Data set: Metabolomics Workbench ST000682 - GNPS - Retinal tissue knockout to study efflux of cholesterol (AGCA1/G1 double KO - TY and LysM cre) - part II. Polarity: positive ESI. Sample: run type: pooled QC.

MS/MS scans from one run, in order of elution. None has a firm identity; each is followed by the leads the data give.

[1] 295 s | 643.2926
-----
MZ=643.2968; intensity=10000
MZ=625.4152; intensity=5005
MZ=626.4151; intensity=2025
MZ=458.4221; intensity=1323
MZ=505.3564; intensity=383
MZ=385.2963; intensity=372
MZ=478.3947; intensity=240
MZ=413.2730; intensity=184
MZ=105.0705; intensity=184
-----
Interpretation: Ion formula probably C33H50NaO7P2+. Another ion of the same compound would help confirm this.

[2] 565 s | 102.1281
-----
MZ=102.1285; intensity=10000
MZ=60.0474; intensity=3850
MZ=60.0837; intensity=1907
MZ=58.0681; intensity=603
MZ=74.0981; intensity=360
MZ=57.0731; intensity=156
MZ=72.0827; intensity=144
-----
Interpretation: Ion formula probably C6H16N+.

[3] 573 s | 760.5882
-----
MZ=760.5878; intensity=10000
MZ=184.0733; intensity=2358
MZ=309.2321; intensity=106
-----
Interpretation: Probably PC 34:1, C42H82NO8P, as [M+H]+. This scan alone may not settle the call.
Peak formulas, by exact mass: 184.0733: C5H15NO4P+ | 760.5878: precursor
